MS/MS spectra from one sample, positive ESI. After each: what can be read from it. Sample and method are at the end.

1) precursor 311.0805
92.0495 , 0.11 [C6H6N+ from *c1ccc(N)cc1]; 108.0447 , 0.46 [C6H6NO+]; 141.0527 , 0.07; 154.0618 , 0.13 [C6H8N3O2+ from *Nc1cc(OC)nc(OC)n1]; 155.0684 , 0.07; 156.0119 , 0.27 [C6H6NO2S+ from *S(=O)(=O)c1ccc(N)cc1]; 156.0771 , 1.00 [C6H10N3O2+ from *Nc1cc(OC)nc(OC)n1]; 157.0486 , 0.05; 157.0800 , 0.08; 173.0583 , 0.13 [C9H7N3O+•]; 218.0233 , 0.07 [C6H8N3O4S+ from *S(=O)(=O)Nc1cc(OC)nc(OC)n1]; 230.0798 , 0.08; 245.1031 , 0.13 [C12H13N4O2+ loss of H2O2S]; 311.0802 , 0.10 [C12H15N4O4S+ (precursor)]
Call: [M+H]+ of C12H14N4O4S, probably Sulfadimethoxine, COc1cc(NS(=O)(=O)c2ccc(N)cc2)nc(OC)n1. Retention time: 3.8 min.
Chance of each structure for C12H14N4O4S [M+H]+: Sulfadimethoxine, COc1cc(NS(=O)(=O)c2ccc(N)cc2)nc(OC)n1, p=79%; sulphamoprine, COc1cc(OC)nc(NS(=O)(=O)c2ccc(N)cc2)n1, p=9%; Sulfadoxine, COc1ncnc(NS(=O)(=O)c2ccc(N)cc2)c1OC, p=5%; other, p=7%

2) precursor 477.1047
228.0570 , 0.04 [C14H11ClN+]; 255.0683 , 1.00 [C15H12ClN2+]; 256.0718 , 0.19; 257.0664 , 0.29 [C11H13O7+]; 283.0640 , 0.31 [C16H12ClN2O+]; 284.0667 , 0.05; 285.0609 , 0.10 [C12H13O8+]; 301.0742 , 0.21 [C16H14ClN2O2+]; 303.0688 , 0.06 [C19H12ClN2+]
Call: [M+H]+ of C22H21ClN2O8; probably CN1C(=O)C(OC2OC(C(=O)O)C(O)C(O)C2O)N=C(c2ccccc2)c2cc(Cl)ccc21 or a near isomer. Retention time: 4.2 min.
Chance of each structure for C22H21ClN2O8 [M+H]+: CN1C(=O)C(OC2OC(C(=O)O)C(O)C(O)C2O)N=C(c2ccccc2)c2cc(Cl)ccc21, p=72%; other, p=28%

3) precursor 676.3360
126.0222 , 0.86 [C2H8NO3S+]; 161.1306 , 0.07; 208.0635 , 0.11 [C7H14NO4S+]; 302.1398 , 0.07 [C17H20NO4+]; 316.1594 , 0.12; 321.2560 , 0.12; 339.2681 , 0.37 [C24H35O+]; 452.2814 , 0.19; 453.2906 , 0.10 [C22H45O7S+]; 464.2815 , 1.00; 465.2861 , 0.35; 466.2742 , 0.07; 482.2923 , 0.67; 483.2979 , 0.19
Call: C32H54NO12S+; most likely C32H53NO12S as [M+H]+. No structure assigned. Class: Steroids and steroid derivatives. Retention time: 4.5 min.
Chance of each structure for C32H53NO12S [M+H]+: CC(CCC(=O)NCCS(=O)(=O)O)C1CCC2C3CCC4CC(OC5OC(C(=O)O)C(O)C(O)C5O)CCC4(CO)C3CCC12C (in silico), p=5%; CC(CCC(=O)NCCS(=O)(=O)O)C1CCC2C3C(OC4OC(C(=O)O)C(O)C(O)C4O)CC4CC(O)CCC4(C)C3CCC12C (in silico), p=4%; CC(CCC(=O)NCCS(=O)(=O)O)C1CCC2C3CC(O)C4CC(OC5OC(C(=O)O)C(O)C(O)C5O)CCC4(C)C3CCC12C, p=3%; other, p=88%

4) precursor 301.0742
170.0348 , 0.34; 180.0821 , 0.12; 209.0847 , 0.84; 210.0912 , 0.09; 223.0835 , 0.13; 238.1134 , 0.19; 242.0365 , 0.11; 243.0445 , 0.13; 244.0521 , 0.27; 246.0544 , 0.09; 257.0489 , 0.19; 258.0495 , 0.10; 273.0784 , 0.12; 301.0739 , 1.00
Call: C16H14ClN2O2+; most likely C16H13ClN2O2 as [M+H]+. No structure assigned. Retention time: 4.7 min.

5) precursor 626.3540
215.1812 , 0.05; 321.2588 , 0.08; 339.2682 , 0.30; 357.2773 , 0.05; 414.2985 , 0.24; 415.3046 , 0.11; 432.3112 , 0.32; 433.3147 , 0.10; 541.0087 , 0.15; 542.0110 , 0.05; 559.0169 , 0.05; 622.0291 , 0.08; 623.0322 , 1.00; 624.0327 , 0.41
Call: C32H52NO11+; most likely C32H51NO11 as [M+H]+. No structure assigned. Much of the strong signal is not assigned to this ion. Retention time: 4.9 min.

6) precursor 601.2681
225.1044 , 0.05; 243.1133 , 0.06 [C14H15N2O2+]; 255.1142 , 0.05 [C15H15N2O2+]; 271.1449 , 0.06 [C16H19N2O2+]; 285.1237 , 0.16 [C16H17N2O3+]; 297.1224 , 0.06 [C17H17N2O3+]; 299.1396 , 1.00 [C17H19N2O3+]; 300.1412 , 0.26; 301.1548 , 0.12 [C17H21N2O3+]; 303.1286 , 0.06 [C11H19N4O6+]; 313.1525 , 0.15; 478.2351 , 0.24 [C27H32N3O5+]; 479.2375 , 0.04; 599.2928 , 0.07
Call: C33H37N4O7+; most likely C33H36N4O7 as [M+H]+. No structure assigned. Class: Tetrapyrroles and derivatives. Retention time: 5.1 min.

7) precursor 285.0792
154.0419 , 0.61 [C8H9ClN+]; 156.0399 , 0.10; 167.0209 , 0.09; 182.0253 , 0.13 [C8H7ClN2O+•]; 193.0883 , 1.00 [C14H11N+•]; 194.0938 , 0.15; 206.0857 , 0.11; 222.1158 , 0.61 [C15H14N2+•]; 228.0593 , 0.30; 230.0586 , 0.29; 241.0526 , 0.28 [C14H10ClN2+ loss of C2H4O]; 257.0826 , 0.23; 259.0812 , 0.16; 285.0781 , 0.89 [C16H14ClN2O+ (precursor)]
Call: Ion formula probably C16H14ClN2O+. This scan alone may not settle the call. Retention time: 5.2 min.

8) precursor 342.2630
83.0607 , 0.05; 85.0293 , 0.48 [C4H5O2+]; 121.1021 , 0.17 [C9H13+]; 125.1010 , 0.06; 144.0998 , 0.15; 157.0478 , 0.08; 163.0373 , 0.05; 183.1697 , 0.09; 240.2314 , 1.00 [C15H30NO+]; 241.2306 , 0.10; 283.1870 , 0.15; 284.1847 , 0.07 [C15H26NO4+ loss of C4H10]; 331.2099 , 0.06; 342.2579 , 0.11
Call: Ion formula probably C19H36NO4+. This scan alone may not settle the call. Retention time: 5.2 min.

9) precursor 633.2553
205.0972 , 0.09 [C11H13N2O2+]; 255.1126 , 0.10 [C15H15N2O2+]; 286.1321 , 0.08; 299.1388 , 1.00 [C17H19N2O3+]; 300.1421 , 0.22; 301.1194 , 0.12 [C16H17N2O4+]; 317.1144 , 0.05 [C16H17N2O5+]; 326.1245 , 0.05 [C15H20NO7+]; 327.1326 , 0.10 [C18H19N2O4+]; 411.1516 , 0.04 [C17H23N4O8+]; 427.1495 , 0.13 [C22H23N2O7+]; 428.1516 , 0.05; 429.1643 , 0.14; 633.2569 , 0.28 [C33H37N4O9+ (precursor)]
Call: Ion formula probably C33H37N4O9+. Retention time: 5.2 min.

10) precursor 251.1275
105.0330 , 0.05 [C7H5O+]; 109.0658 , 0.05 [C7H9O+]; 116.0069 , 0.06; 121.0291 , 0.10 [C7H5O2+]; 135.0437 , 0.35 [C8H7O2+]; 136.0488 , 0.07; 139.0400 , 0.35 [C7H7O3+]; 144.0002 , 0.05; 153.0554 , 0.66 [C8H9O3+ loss of C6H10O]; 154.0572 , 0.08; 171.9946 , 0.06; 209.1185 , 1.00 [C12H17O3+ loss of C2H2O]; 210.1200 , 0.20
Call: C14H19O4+; most likely C14H18O4 as [M+H]+. No structure assigned. Retention time: 5.4 min.

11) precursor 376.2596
126.0561 , 0.03 [C6H8NO2+]; 208.1453 , 0.07 [C11H18N3O+]; 209.1282 , 0.35 [C11H17N2O2+]; 210.1321 , 0.05; 218.1277 , 0.14 [C12H16N3O+]; 219.1135 , 0.03 [C12H15N2O2+]; 262.2565 , 0.11; 275.1756 , 0.18 [C16H23N2O2+]; 292.2010 , 0.29 [C16H26N3O2+ loss of C5H8O]; 293.1870 , 0.23 [C16H25N2O3+ loss of C5H9N]; 294.1931 , 0.03; 302.1854 , 0.45 [C17H24N3O2+ loss of C4H10O]; 303.1869 , 0.09; 376.2582 , 1.00 [C21H34N3O3+ (precursor)]
Call: [M+H]+ of C21H33N3O3; best candidate, uncertain: CC(C)(C)C(=O)Nc1cc(NC(=O)C(C)(C)C)cc(NC(=O)C(C)(C)C)c1. Class: Benzene and substituted derivatives. Retention time: 5.5 min.
Chance of each structure for C21H33N3O3 [M+H]+: CC(C)(C)C(=O)Nc1cc(NC(=O)C(C)(C)C)cc(NC(=O)C(C)(C)C)c1, p=69%; other, p=31%

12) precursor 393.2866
209.1273 , 0.06; 292.2032 , 0.13 [C16H26N3O2+]; 293.1859 , 0.11 [C16H25N2O3+]; 302.1854 , 0.16; 376.2589 , 1.00 [C21H34N3O3+ loss of NH3]; 377.2602 , 0.23
Call: [M+NH4]+ of C21H33N3O3; best candidate, uncertain: CC(C)(C)C(=O)Nc1cc(NC(=O)C(C)(C)C)cc(NC(=O)C(C)(C)C)c1. Class: Benzene and substituted derivatives. Retention time: 5.5 min.
Chance of each structure for C21H33N3O3 [M+NH4]+: CC(C)(C)C(=O)Nc1cc(NC(=O)C(C)(C)C)cc(NC(=O)C(C)(C)C)c1, p=67%; N-[3,5-bis(2-methylbutanoylamino)phenyl]-2-methylbutanamide, CCC(C)C(=O)Nc1cc(NC(=O)C(C)CC)cc(NC(=O)C(C)CC)c1, p=5%; other, p=28%

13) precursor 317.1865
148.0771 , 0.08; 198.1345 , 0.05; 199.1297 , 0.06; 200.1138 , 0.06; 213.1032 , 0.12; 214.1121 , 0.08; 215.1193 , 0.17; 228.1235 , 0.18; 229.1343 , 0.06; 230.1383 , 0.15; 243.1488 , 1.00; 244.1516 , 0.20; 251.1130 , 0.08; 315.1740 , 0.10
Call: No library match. Ranked ion formulas (unconfirmed): C18H25N2O3+ (41% of fragment height). Retention time: 5.6 min.

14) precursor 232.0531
90.0358 , 0.04; 99.0021 , 0.16; 100.9959 , 0.07; 105.0336 , 0.26 [C7H5O+ benzoyl]; 126.0109 , 0.42 [C6H5ClN+ from *c1cc(Cl)ccc1N]; 128.0091 , 0.13; 154.0063 , 1.00 [C7H5ClNO+ from *C(=O)c1cc(Cl)ccc1N]; 156.0035 , 0.11
Call: [M+H]+ of C13H10ClNO, probably 2-Amino-5-chlorobenzophenone, Nc1ccc(Cl)cc1C(=O)c1ccccc1. Retention time: 5.8 min.
Chance of each structure for C13H10ClNO [M+H]+: 2-Amino-5-chlorobenzophenone, Nc1ccc(Cl)cc1C(=O)c1ccccc1, p=74%; (2-amino-4-chlorophenyl)-phenylmethanone, Nc1cc(Cl)ccc1C(=O)c1ccccc1, p=4%; other, p=22%

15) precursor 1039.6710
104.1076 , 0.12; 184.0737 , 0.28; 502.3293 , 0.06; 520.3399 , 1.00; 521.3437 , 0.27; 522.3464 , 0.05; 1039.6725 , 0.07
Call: Ion formula probably C52H101N2O14P2+. Much of the strong signal is not assigned to this ion. Retention time: 6.4 min.

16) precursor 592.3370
104.1055 , 0.12; 180.1033 , 0.47 [C10H14NO2+]; 181.1064 , 0.06; 184.0718 , 0.09; 299.1392 , 0.16; 300.1483 , 0.07; 301.1540 , 1.00 [C13H27NaO4P+]; 302.1576 , 0.15; 494.2520 , 0.05; 533.2646 , 0.10 [C27H43NaO7P+ loss of C3H9N]; 534.2693 , 0.07
Call: Tentatively the lipid LPC 22:5 (C30H52NO7P, [M+Na]+). Retention time: 6.5 min.

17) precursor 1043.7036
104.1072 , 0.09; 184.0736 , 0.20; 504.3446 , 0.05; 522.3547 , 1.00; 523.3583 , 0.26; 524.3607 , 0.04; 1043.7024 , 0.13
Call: Composition C52H105N2O14P2+; not identified further. Much of the strong signal is not assigned to this ion. Retention time: 6.7 min.

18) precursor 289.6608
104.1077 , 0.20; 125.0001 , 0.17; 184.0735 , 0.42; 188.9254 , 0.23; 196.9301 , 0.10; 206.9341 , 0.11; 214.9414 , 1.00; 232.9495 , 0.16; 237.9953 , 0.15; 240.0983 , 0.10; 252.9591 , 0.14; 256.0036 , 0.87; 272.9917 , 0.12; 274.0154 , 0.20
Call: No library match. No confident formula. Retention time: 6.7 min.

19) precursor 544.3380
104.1071 , 0.27 [C5H14NO+]; 124.9998 , 0.05 [C2H6O4P+]; 146.9819 , 0.05; 184.0738 , 1.00 [C5H15NO4P+]; 185.0754 , 0.07; 339.2902 , 0.07 [C21H39O3+]; 485.2165 , 0.04; 485.2664 , 0.30 [C25H42O7P+ loss of C3H9N]; 486.2661 , 0.07; 544.3416 , 0.08 [C28H51NO7P+ (precursor)]
Call: Likely the lipid LPC 20:4 (C28H50NO7P, [M+H]+). Retention time: 6.9 min.

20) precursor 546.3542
104.1072 , 0.32 [C5H14NO+]; 146.9835 , 0.21 [C4H4O4P+]; 184.0740 , 0.32; 341.3044 , 0.25 [C21H41O3+]; 342.3083 , 0.04; 487.2792 , 1.00 [C23H45NaO7P+ loss of C3H9N]; 488.2838 , 0.35; 489.2862 , 0.08; 546.3533 , 0.16 [C26H54NNaO7P+ (precursor)]
Call: Tentatively the lipid LPC 18:0 (C26H54NO7P, [M+Na]+). Retention time: 7.2 min.

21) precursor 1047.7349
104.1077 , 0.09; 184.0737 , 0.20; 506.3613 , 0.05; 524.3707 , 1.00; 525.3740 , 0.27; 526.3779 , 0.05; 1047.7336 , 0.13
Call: Composition C52H109N2O14P2+; not identified further. Much of the strong signal is not assigned to this ion. Retention time: 7.2 min.

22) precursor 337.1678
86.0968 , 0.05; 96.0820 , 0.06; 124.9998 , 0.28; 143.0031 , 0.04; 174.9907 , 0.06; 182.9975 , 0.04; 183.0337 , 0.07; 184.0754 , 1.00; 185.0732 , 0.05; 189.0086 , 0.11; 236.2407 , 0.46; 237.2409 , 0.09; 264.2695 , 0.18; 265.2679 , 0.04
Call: Reads as metal adduct ion. This scan alone may not settle the call. Retention time: 8.0 min.

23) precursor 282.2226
106.0658 , 0.04 [C7H8N+]; 134.0968 , 1.00 [C9H12N+]; 135.1013 , 0.14; 210.1273 , 0.14 [C15H16N+ loss of C5H12]; 211.1370 , 0.23 [C15H17N+•]; 282.2221 , 0.85 [C20H28N+ (precursor)]
Call: [M+H]+ of C20H27N; best candidate, uncertain: N-phenyl-4-(2,4,4-trimethylpentan-2-yl)aniline, CC(C)(C)CC(C)(C)c1ccc(Nc2ccccc2)cc1. Retention time: 8.1 min.
Chance of each structure for C20H27N [M+H]+: N-phenyl-4-(2,4,4-trimethylpentan-2-yl)aniline, CC(C)(C)CC(C)(C)c1ccc(Nc2ccccc2)cc1, p=57%; DBDPA, CC(C)(C)c1ccc(Nc2ccc(C(C)(C)C)cc2)cc1, p=10%; 4-(2-methylheptan-2-yl)-N-phenylaniline, CCCCCC(C)(C)c1ccc(Nc2ccccc2)cc1, p=6%; other, p=27%

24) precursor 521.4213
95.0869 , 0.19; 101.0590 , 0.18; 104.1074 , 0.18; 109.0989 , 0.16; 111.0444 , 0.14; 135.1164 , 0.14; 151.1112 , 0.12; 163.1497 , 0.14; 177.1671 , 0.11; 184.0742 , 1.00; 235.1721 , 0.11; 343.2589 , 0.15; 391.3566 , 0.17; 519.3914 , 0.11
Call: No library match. No confident formula. Small ions: 135.1164 C10H15+, 111.0444 C6H7O2+, 104.1074 C5H14NO+. Possible markers: 104.1074 (choline). Retention time: 8.3 min.

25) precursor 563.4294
247.1674 , 0.18 [C14H24NaO2+]; 339.2510 , 1.00 [C18H36NaO4+]; 340.2543 , 0.22; 563.4285 , 0.20 [C32H60NaO6+ (precursor)]
Call: Ion formula probably C32H60NaO6+. Retention time: 8.4 min.

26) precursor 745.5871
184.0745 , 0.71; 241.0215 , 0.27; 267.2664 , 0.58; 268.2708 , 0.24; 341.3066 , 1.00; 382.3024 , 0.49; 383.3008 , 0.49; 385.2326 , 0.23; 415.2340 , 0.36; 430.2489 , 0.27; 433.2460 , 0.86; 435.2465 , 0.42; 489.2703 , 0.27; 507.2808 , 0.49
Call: Composition C41H82N2O7P+; not identified further. This scan alone may not settle the call. Retention time: 8.4 min.

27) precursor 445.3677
145.1046 , 0.08; 149.0957 , 0.15 [C10H13O+]; 163.1149 , 0.08; 164.0848 , 0.18; 165.0921 , 1.00 [C10H13O2+]; 166.0930 , 0.19; 175.1161 , 0.09; 177.0911 , 0.14 [C11H13O2+]; 191.1057 , 0.25; 203.1057 , 0.20 [C13H15O2+]; 205.1243 , 0.20; 217.1171 , 0.08; 359.0302 , 0.09; 428.3674 , 0.12 [C29H48O2+•]
Call: Ion formula probably C29H49O3+. Class: Prenol lipids. Retention time: 8.8 min.
Chance of each structure for C29H48O3 [M+H]+: Cc1c(C)c2c(c(C)c1O)CC(=O)C(C)(CCCC(C)CCCC(C)CCCC(C)C)O2, p=7%; Cc1c(C)c2c(c(C)c1O)CCC(C)(CCCC(C)CCCC(C)CCCC1(C)CO1)O2 (in silico), p=6%; Cc1c(C)c2c(c(C)c1O)CCC(C)(CCCC(C)CCCC(C)CCCC(C)C=O)O2 (in silico), p=5%; other, p=82%

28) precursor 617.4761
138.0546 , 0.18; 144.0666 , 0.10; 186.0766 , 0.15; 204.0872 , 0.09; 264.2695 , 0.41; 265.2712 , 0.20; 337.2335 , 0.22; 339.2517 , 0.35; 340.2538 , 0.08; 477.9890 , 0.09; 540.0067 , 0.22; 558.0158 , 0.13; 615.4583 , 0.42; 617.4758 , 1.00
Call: Ion formula probably C36H66NaO6+. This scan alone may not settle the call. Retention time: 8.8 min.

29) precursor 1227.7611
138.0554 , 0.19 [C7H8NO2+]; 139.0626 , 0.05; 168.0662 , 0.41 [C8H10NO3+]; 169.0678 , 0.06; 186.0761 , 0.15 [C8H12NO4+]; 204.0868 , 0.39 [C8H14NO5+]; 264.2709 , 0.17; 265.2715 , 0.06; 282.2812 , 0.05 [C18H36NO+]; 366.1396 , 1.00 [C14H24NO10+]; 367.1467 , 0.17; 520.5082 , 0.32; 521.5144 , 0.07
Call: [M+H]+ of C60H110N2O23; a weak lead is CCCCCCCCCCCCCC=CC(O)C(COC1OC(CO)C(OC2OC(CO)C(OC3OC(CO)C(O)C(O)C3NC(C)=O)C(OC3OC(CO)C(O)C(O)C3O)C2O)C(O)C1O)NC(=O)CCCCCCCCCCCCCCC or something close to it. Retention time: 8.9 min.

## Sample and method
Species: Homo sapiens
Mass spectrometer: maXis
Material: plasma
Project: S aureus infection biomarkers
MassIVE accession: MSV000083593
